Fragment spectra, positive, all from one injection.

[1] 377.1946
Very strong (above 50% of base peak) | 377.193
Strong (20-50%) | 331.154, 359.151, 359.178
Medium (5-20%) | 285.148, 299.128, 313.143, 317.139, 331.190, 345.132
Unassigned. Observed at 5.9 min.

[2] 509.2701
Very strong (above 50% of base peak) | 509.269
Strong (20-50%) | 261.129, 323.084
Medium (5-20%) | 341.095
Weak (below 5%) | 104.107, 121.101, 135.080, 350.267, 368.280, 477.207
Low-mass fragments fit 135.080 C9H11O+, 104.107 C5H14NO+. Often a marker: 104.107 (choline); isomers are possible. Observed at 8.6 min.

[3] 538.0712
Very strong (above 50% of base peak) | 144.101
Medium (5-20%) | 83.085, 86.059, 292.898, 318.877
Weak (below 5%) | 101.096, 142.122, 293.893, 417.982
Low-mass fragments fit 144.101 C7H14NO2+, 86.059 C4H8NO+, 83.085 C6H11+. Observed at 5.3 min.

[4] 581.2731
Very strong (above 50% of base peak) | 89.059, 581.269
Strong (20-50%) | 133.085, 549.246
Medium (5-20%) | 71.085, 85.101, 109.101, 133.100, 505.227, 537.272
Ion formula probably C34H37N4O5+. Observed at 10.9 min.
Peaks:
  71.085: C5H11+
  85.101: C6H13+
  109.101: C8H13+
  133.100: C10H13+
  549.246: C33H33N4O4+
  581.269: precursor

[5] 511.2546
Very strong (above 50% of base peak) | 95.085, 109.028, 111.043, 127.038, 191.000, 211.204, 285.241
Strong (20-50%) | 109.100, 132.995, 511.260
Tentatively the lipid SQMG 14:0 (C23H44O11S, [M+H-H2O]+). Observed at 9.0 min.
Peaks:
  95.085: C7H11+
  109.028: C6H5O2+
  109.100: C8H13+
  111.043: C6H7O2+
  127.038: C6H7O3+
  132.995: C4H5O3S+
  191.000: C6H7O5S+
  211.204: C14H27O+
  285.241: C17H33O3+
  511.260: precursor

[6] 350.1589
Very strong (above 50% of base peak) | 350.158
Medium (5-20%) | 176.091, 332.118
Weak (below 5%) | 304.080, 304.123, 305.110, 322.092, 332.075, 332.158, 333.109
Unassigned. Observed at 1.1 min.

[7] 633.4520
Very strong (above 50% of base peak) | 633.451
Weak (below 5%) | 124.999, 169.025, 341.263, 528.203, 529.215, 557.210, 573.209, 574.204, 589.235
The ion is C32H66NaO10+. This ion alone may not settle the call. Observed at 10.7 min.

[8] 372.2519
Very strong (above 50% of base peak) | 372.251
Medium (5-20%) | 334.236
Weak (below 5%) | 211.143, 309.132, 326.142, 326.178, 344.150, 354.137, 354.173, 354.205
Ion formula probably C23H34NO3+. This scan alone may not settle the call. Observed at 5.0 min.

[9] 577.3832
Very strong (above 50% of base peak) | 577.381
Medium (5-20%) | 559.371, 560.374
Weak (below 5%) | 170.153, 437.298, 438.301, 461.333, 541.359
Ion formula probably C32H53N2O7+. Observed at 6.7 min.
Peaks:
  170.153: C10H20NO+
  437.298: C24H41N2O5+
  461.333: C27H45N2O4+
  541.359: C32H49N2O5+
  559.371: C32H51N2O6+
  577.381: precursor

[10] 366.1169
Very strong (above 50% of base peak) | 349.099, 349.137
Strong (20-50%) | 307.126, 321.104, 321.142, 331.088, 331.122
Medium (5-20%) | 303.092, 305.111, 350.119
Not annotated. Observed at 1.9 min.

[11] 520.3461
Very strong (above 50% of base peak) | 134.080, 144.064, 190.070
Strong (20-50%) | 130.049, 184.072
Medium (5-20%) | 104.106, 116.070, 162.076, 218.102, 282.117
Low-mass fragments fit 162.076 C6H12NO4+, 144.064 C6H10NO3+, 134.080 C5H12NO3+, 130.049 C5H8NO3+, 116.070 C5H10NO2+, 104.106 C5H14NO+. Observed at 9.2 min.

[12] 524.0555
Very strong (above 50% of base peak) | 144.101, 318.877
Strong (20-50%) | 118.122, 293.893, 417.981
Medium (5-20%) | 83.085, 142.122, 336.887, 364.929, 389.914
Low-mass fragments fit 144.101 C7H14NO2+, 142.122 C8H16NO+, 118.122 C6H16NO+, 83.085 C6H11+. Observed at 5.3 min.

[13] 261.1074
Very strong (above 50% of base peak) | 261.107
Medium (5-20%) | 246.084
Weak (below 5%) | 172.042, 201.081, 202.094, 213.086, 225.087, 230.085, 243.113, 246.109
Precursor loses 2 H2O to 225.087. Observed at 0.6 min.

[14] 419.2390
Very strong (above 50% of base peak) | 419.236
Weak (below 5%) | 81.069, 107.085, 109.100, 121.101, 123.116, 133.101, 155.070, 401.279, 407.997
Ion formula probably C22H36NaO6+. Observed at 9.5 min.
Peaks:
  81.069: C6H9+
  107.085: C8H11+
  109.100: C8H13+
  121.101: C9H13+
  123.116: C9H15+
  133.101: C10H13+
  155.070: C8H11O3+
  419.236: precursor

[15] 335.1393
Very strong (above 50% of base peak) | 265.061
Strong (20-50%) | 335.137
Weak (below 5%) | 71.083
Candidate ion formulas, none certain: C18H24O4P+ 0.13. Observed at 10.6 min.

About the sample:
Source given for the study: environmental samples
MS platform: LTQ Orbitrap Elite
Sample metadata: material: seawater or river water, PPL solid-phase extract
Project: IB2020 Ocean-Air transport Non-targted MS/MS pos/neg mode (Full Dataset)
